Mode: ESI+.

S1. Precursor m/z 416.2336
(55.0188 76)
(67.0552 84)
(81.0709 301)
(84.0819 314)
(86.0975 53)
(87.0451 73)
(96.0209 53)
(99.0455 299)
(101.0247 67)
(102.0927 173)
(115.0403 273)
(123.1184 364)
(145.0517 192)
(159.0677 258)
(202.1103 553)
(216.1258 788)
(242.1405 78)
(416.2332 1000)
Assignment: Ion C20H34NO8+, likely [M+H]+ of C20H33NO8; structure open. A better scan would help confirm this. Retention 4.0 min.
Annotated peaks: 55.0188 C3H3O+; 67.0552 C5H7+; 81.0709 C6H9+; 84.0819 C5H10N+; 86.0975 C5H12N+; 87.0451 C4H7O2+; 99.0455 C5H7O2+; 101.0247 C4H5O3+; 102.0927 C5H12NO+; 115.0403 C5H7O3+; 123.1184 C9H15+; 216.1258 C10H18NO4+; 242.1405 C12H20NO4+; 416.2332 C20H34NO8+ precursor

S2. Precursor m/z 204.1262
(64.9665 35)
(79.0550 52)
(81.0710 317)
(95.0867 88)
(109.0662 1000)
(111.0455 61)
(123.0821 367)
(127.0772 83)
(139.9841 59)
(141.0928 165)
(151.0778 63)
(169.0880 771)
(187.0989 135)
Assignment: Precursor loses NH3 to 187.0989, H2O + NH3 to 169.0880. Low-mass fragments fit 141.0928 C8H13O2+, 127.0772 C7H11O2+, 95.0867 C7H11+, 81.0710 C6H9+. Formula: undetermined. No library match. Retention 3.9 min.

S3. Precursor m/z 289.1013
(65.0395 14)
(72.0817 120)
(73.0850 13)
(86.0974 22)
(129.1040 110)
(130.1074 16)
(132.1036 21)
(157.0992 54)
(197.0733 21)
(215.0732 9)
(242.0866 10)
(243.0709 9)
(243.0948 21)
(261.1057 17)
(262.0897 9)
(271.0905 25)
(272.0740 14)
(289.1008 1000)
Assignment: Precursor loses NH3 to 272.0740, H2O to 271.0905, CO to 261.1057, CH2O2 to 243.0948. Tentative formulas, best first: C15H17N2O2S+, score 0.58; C15H14FN2O3+, score 0.42. Top candidate: [M+H]+ of C15H16N2O2S. Assuming C15H17N2O2S+: fragments: 272.0740 C15H14NO2S+, 271.0905 C15H15N2OS+, 262.0897 C14H16NO2S+, 261.1057 C14H17N2OS+, 243.0948 C14H15N2S+, 157.0992 C7H13N2O2+, 86.0974 C5H12N+, 72.0817 C4H10N+, 65.0395 C5H5+. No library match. Retention 3.8 min.

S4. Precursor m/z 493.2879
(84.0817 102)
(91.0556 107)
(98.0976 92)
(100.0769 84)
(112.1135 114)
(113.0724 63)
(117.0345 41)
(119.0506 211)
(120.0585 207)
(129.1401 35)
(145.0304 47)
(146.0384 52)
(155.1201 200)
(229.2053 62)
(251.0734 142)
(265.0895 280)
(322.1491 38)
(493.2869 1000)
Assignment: Ion C28H37N4O4+, likely [M+H]+ of C28H36N4O4; structure open. A better scan would help confirm this. Retention 4.0 min.
Chance of each structure for C28H36N4O4 [M+H]+: 0.27 O=C1C2c3cc(ccc3OC2c2ccc(O)cc2)C2CC(O)=NCCCN1CCCCNCCCN2; 0.06 O=C1CC2NCCCCNCCCN(CCCN1)C(=O)C1c3cc2ccc3OC1c1ccc(O)cc1; 0.06 O=C1CC2NCCCNCCCCN(CCCN1)C(=O)C=Cc1ccc(O)c(c1)Oc1ccc2cc1; 0.05 O=C1CC2NCCCNCCCCN(CCCN1)C(=O)C1c3c(cccc32)OC1c1ccc(O)cc1; 0.56 other
Annotated peaks: 84.0817 C5H10N+; 91.0556 C7H7+; 98.0976 C6H12N+; 100.0769 C5H10NO+; 112.1135 C7H14N+; 113.0724 C5H9N2O+; 117.0345 C8H5O+; 119.0506 C8H7O+; 129.1401 C7H17N2+; 145.0304 C9H5O2+; 229.2053 C11H25N4O+; 493.2869 C28H37N4O4+ precursor

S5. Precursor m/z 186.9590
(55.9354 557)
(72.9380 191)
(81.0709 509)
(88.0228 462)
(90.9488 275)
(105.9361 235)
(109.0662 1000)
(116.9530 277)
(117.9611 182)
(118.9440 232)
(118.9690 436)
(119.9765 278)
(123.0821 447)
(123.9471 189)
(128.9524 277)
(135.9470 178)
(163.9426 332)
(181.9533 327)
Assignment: Reads as inorganic or metal-containing ion. Retention 3.8 min.

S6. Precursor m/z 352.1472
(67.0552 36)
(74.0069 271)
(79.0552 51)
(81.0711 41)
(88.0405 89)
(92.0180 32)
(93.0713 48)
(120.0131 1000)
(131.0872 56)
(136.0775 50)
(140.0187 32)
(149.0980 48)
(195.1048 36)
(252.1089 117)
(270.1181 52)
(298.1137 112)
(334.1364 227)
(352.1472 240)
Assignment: Tentative composition C14H26NO7S+. A better scan would help confirm this. Retention 3.8 min.
Annotated peaks: 74.0069 C2H4NS+; 79.0552 C6H7+; 81.0711 C6H9+; 88.0405 C3H6NO2+; 93.0713 C7H9+; 120.0131 C3H6NO2S+; 252.1089 C9H18NO7+; 270.1181 C13H20NO3S+; 298.1137 C14H20NO4S+

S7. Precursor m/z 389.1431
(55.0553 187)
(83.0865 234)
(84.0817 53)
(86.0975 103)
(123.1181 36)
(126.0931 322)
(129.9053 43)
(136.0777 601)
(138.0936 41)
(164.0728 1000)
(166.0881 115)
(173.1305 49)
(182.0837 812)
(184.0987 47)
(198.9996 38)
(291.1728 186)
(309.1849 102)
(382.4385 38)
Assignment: Precursor loses SO3 to 309.1849. Low-mass fragments fit 126.0931 C7H12NO+, 86.0975 C5H12N+, 84.0817 C5H10N+, 83.0865 C6H11+, 55.0553 C4H7+. Formula: undetermined. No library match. Retention 4.1 min.

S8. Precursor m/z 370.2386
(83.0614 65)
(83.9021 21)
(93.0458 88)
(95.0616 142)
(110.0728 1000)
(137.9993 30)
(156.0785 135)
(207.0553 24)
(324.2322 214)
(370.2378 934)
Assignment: Tentative composition C18H32N3O5+. A better scan would help confirm this. Retention 3.9 min.
Annotated peaks: 83.0614 C4H7N2+; 93.0458 C5H5N2+; 95.0616 C5H7N2+; 324.2322 C17H30N3O3+; 370.2378 C18H32N3O5+ precursor

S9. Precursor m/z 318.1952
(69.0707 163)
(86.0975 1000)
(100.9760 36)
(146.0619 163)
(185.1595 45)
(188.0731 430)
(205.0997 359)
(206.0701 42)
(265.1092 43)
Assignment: Low-mass fragments fit 86.0975 C5H12N+, 69.0707 C5H9+. Commonly read as 86.0975 (leucine or isoleucine immonium), though other structures fit. Formula: undetermined. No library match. Retention 4.1 min.

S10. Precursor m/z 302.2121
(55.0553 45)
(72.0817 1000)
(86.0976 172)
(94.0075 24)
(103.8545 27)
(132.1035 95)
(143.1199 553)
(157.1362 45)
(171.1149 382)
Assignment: Tentative composition C14H28N3O4+. A better scan would help confirm this. Retention 3.8 min.
Annotated peaks: 55.0553 C4H7+; 72.0817 C4H10N+; 86.0976 C5H12N+; 132.1035 C6H14NO2+; 143.1199 C7H15N2O+; 171.1149 C8H15N2O2+

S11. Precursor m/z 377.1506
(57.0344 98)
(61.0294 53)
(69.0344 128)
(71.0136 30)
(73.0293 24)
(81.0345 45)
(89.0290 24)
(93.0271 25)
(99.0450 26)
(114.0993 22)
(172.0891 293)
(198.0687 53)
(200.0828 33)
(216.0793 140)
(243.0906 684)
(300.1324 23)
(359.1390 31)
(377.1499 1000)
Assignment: Likely Riboflavin, Cc1cc2nc3c(=O)[nH]c(=O)nc-3n(CC(O)C(O)C(O)CO)c2cc1C (C17H20N4O6, [M+H]+). Likely class: Pteridines and derivatives. A better scan would help confirm this. Retention 3.8 min.
Chance of each structure for C17H20N4O6 [M+H]+: 0.71 Riboflavin, Cc1cc2nc3c(=O)[nH]c(=O)nc-3n(CC(O)C(O)C(O)CO)c2cc1C; 0.06 Cc1cc2nc3[nH]c(=O)n(CC(O)C(O)C(O)CO)c(=O)c3nc2cc1C; 0.05 Cc1cc2nc(-c3nnco3)c(=O)n(CC(O)C(O)C(O)CO)c2cc1C; 0.18 other
Annotated peaks: 57.0344 C3H5O+; 61.0294 C2H5O2+; 69.0344 C4H5O+; 71.0136 C3H3O2+; 81.0345 C5H5O+; 200.0828 C11H10N3O+; 243.0906 C12H11N4O2+ from *n1c2nc(=O)[nH]c(=O)c-2nc2cc(C)c(C)cc21; 359.1390 C17H19N4O5+; 377.1499 C17H21N4O6+ precursor

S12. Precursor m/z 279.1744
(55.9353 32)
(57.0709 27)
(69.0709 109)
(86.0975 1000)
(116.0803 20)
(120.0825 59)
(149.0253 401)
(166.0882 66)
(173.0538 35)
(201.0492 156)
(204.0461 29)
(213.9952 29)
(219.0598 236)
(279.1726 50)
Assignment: [M+H]+ of C15H22N2O3; a weak lead is H-Ile-Phe, CCC(C)C(N)C(=O)NC(Cc1ccccc1)C(=O)O or something close to it. Likely class: Carboxylic acids and derivatives. A better scan would help confirm this. Retention 4.0 min.
Chance of each structure for C15H22N2O3 [M+H]+: 0.26 H-Ile-Phe, CCC(C)C(N)C(=O)NC(Cc1ccccc1)C(=O)O; 0.16 H-Leu-Phe-OH, CC(C)CC(N)C(=O)NC(Cc1ccccc1)C(=O)O; 0.58 other
Annotated peaks: 69.0709 C5H9+; 86.0975 C5H12N+; 120.0825 C8H10N+; 166.0882 C9H12NO2+; 279.1726 C15H23N2O3+ precursor

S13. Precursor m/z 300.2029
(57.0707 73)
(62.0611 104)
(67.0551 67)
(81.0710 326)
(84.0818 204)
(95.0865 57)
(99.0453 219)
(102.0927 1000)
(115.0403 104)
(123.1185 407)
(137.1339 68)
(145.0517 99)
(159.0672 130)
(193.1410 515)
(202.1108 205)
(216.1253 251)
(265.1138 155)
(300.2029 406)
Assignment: Low-mass fragments fit 137.1339 C10H17+, 123.1185 C9H15+, 95.0865 C7H11+, 84.0818 C5H10N+, 81.0710 C6H9+, 67.0551 C5H7+, 62.0611 C2H8NO+, 57.0707 C4H9+. Commonly read as 84.0818 (lysine or pipecolate immonium), though other structures fit. Formula: undetermined. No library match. Retention 3.9 min.

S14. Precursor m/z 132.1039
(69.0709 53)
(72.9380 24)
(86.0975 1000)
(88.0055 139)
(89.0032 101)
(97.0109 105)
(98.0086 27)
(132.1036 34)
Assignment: Tentative composition C6H14NO2+. A better scan would help confirm this. Retention 3.8 min.
Chance of each structure for C6H13NO2 [M+H]+: 0.08 Leucine, CC(C)CC(N)C(=O)O; 0.04 Isoleucine, CCC(C)C(N)C(=O)O; 0.03 Norleucine, CCCCC(N)C(=O)O; 0.85 other
Annotated peaks: 69.0709 C5H9+; 86.0975 C5H12N+; 132.1036 C6H14NO2+ precursor

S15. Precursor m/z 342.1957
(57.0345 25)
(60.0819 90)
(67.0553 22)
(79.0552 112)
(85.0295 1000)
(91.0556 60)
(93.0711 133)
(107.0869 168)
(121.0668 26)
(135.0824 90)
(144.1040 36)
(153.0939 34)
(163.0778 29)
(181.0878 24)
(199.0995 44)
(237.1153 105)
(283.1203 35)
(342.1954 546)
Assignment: Tentative composition C17H28NO6+. A better scan would help confirm this. Retention 4.0 min.
Chance of each structure for C17H27NO6 [M+H]+: 0.10 C=C(CCCCC(=O)O)C(=C)C(=O)OC(CC(=O)[O-])C[N+](C)(C)C; 0.90 other
Annotated peaks: 60.0819 C3H10N+; 79.0552 C6H7+; 85.0295 C4H5O2+; 91.0556 C7H7+; 93.0711 C7H9+; 107.0869 C8H11+; 135.0824 C9H11O+; 342.1954 C17H28NO6+ precursor

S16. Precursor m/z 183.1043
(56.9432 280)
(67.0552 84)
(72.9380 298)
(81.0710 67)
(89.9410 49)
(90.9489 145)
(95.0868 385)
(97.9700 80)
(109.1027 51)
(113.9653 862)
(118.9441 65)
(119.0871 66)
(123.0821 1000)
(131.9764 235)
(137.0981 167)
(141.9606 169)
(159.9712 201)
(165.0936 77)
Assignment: Tentative composition C10H15O3+. A better scan would help confirm this. Much of the strong signal is not assigned to this ion. Retention 4.0 min.

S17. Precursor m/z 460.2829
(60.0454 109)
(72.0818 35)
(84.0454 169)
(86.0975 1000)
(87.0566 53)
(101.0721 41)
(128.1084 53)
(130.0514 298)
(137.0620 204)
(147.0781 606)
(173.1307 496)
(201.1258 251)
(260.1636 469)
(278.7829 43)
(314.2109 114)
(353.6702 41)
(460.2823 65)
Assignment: Ion C20H38N5O7+, likely [M+H]+ of C20H37N5O7; structure open. Retention 3.9 min.
Annotated peaks: 60.0454 C2H6NO+; 84.0454 C4H6NO+; 86.0975 C5H12N+; 87.0566 C3H7N2O+; 101.0721 C4H9N2O+; 128.1084 C7H14NO+; 130.0514 C5H8NO3+; 147.0781 C5H11N2O3+; 260.1636 C11H22N3O4+; 460.2823 C20H38N5O7+ precursor

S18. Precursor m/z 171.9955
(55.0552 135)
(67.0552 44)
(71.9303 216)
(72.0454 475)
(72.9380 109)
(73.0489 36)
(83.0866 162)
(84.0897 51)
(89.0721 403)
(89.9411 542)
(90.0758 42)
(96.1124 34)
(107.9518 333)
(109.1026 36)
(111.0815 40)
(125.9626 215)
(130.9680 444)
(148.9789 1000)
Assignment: Reads as inorganic or metal-containing ion. Retention 4.1 min.

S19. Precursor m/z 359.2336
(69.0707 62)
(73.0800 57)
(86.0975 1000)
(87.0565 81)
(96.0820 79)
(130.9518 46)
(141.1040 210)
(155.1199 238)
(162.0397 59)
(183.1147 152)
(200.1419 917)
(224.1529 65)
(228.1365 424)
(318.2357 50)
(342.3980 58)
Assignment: Ion C16H31N4O5+, likely [M+H]+ of C16H30N4O5; structure open. A better scan would help confirm this. Retention 4.1 min.
Chance of each structure for C16H30N4O5 [M+H]+: 0.13 Leu-Asn-Ile, CCC(C)C(NC(=O)C(CC(N)=O)NC(=O)C(N)CC(C)C)C(=O)O; 0.08 Ile-Asn-Ile, CCC(C)C(N)C(=O)NC(CC(N)=O)C(=O)NC(C(=O)O)C(C)CC; 0.05 Ile-Asn-Leu, CCC(C)C(N)C(=O)NC(CC(N)=O)C(=O)NC(CC(C)C)C(=O)O; 0.04 Leu-Asn-Leu, CC(C)CC(N)C(=O)NC(CC(N)=O)C(=O)NC(CC(C)C)C(=O)O; 0.70 other
Annotated peaks: 69.0707 C5H9+; 86.0975 C5H12N+; 87.0565 C3H7N2O+; 96.0820 C6H10N+; 141.1040 C7H13N2O+; 155.1199 C8H15N2O+; 162.0397 C5H8NO5+; 183.1147 C9H15N2O2+

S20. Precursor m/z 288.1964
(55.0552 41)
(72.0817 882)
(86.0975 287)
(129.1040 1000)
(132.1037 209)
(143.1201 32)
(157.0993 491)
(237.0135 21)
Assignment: Low-mass fragments fit 132.1037 C6H14NO2+, 129.1040 C6H13N2O+, 86.0975 C5H12N+, 72.0817 C4H10N+. Commonly read as 86.0975 (leucine or isoleucine immonium), though other structures fit. Formula: undetermined. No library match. Retention 3.8 min.

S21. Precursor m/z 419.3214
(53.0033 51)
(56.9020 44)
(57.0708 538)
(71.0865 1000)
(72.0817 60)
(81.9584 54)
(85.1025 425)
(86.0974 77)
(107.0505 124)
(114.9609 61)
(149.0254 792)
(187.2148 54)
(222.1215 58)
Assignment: Low-mass fragments fit 86.0974 C5H12N+, 85.1025 C6H13+, 72.0817 C4H10N+, 71.0865 C5H11+, 57.0708 C4H9+. Formula: undetermined. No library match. Retention 4.0 min.

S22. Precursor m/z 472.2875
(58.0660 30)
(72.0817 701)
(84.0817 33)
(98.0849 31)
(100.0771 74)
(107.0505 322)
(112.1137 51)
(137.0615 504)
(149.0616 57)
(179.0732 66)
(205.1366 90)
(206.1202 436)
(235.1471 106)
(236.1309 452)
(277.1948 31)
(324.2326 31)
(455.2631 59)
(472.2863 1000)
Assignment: Ion C26H38N3O5+, likely [M+H]+ of C26H37N3O5; structure open. Likely class: Phenols. A better scan would help confirm this. Retention 4.0 min.
Chance of each structure for C26H37N3O5 [M+H]+: 0.10 COc1cc(CCC(=O)NCCCN(CCCCN)C(=O)CCc2ccc(O)cc2)ccc1O (in silico); 0.04 COc1cc(CCC(=O)N(CCCCN)CCCNC(=O)CCc2ccc(O)cc2)ccc1O (in silico); 0.86 other
Annotated peaks: 58.0660 C3H8N+; 72.0817 C4H10N+; 84.0817 C5H10N+; 100.0771 C5H10NO+; 107.0505 C7H7O+; 112.1137 C7H14N+; 137.0615 C8H9O2+; 149.0616 C9H9O2+; 206.1202 C12H16NO2+; 277.1948 C21H25+; 324.2326 C22H30NO+; 472.2863 C26H38N3O5+ precursor

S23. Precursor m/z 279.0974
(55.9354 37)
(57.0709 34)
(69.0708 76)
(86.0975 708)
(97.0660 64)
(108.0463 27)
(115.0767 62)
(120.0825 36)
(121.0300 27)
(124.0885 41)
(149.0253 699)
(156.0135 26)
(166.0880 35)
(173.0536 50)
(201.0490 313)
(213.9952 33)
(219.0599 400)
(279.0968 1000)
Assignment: Precursor loses C6H6 to 201.0490. Low-mass fragments fit 86.0975 C5H12N+, 69.0708 C5H9+. Commonly read as 86.0975 (leucine or isoleucine immonium), though other structures fit. Formula: undetermined. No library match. Retention 4.0 min.

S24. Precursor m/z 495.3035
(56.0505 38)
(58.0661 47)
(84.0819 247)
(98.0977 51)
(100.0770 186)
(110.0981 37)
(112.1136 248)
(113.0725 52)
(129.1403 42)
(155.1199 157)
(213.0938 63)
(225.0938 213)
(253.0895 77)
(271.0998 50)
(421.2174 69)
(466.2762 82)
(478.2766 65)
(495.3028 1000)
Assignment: Ion C28H39N4O4+, likely [M+H]+ of C28H38N4O4; structure open. A better scan would help confirm this. Retention 3.9 min.
Chance of each structure for C28H38N4O4 [M+H]+: 0.10 O=C1CC2NCCCNCCCCN(CCCN1)C(=O)CCc1ccc(O)c(c1)Oc1ccc2cc1 (in silico); 0.03 O=C1CC(c2ccc(O)cc2)NCCCNCCCCN(C(=O)C=Cc2ccc(O)cc2)CCCN1; 0.87 other
Annotated peaks: 56.0505 C3H6N+; 58.0661 C3H8N+; 84.0819 C5H10N+; 98.0977 C6H12N+; 100.0770 C5H10NO+; 110.0981 C7H12N+; 112.1136 C7H14N+; 113.0725 C5H9N2O+; 129.1403 C7H17N2+; 155.1199 C8H15N2O+; 213.0938 C14H13O2+; 225.0938 C15H13O2+; 421.2174 C25H29N2O4+; 495.3028 C28H39N4O4+ precursor

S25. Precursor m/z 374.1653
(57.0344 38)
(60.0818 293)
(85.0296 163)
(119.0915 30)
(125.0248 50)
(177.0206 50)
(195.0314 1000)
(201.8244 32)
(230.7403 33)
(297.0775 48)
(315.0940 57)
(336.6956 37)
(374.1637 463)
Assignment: Tentative composition C15H29NNaO6S+. This ion alone may not settle the call. Retention 4.0 min.
Annotated peaks: 60.0818 C3H10N+; 85.0296 C4H5O2+; 125.0248 C6H5O3+; 374.1637 C15H29NNaO6S+ precursor

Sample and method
Organism: Mus musculus
MS platform: Q Exactive
Study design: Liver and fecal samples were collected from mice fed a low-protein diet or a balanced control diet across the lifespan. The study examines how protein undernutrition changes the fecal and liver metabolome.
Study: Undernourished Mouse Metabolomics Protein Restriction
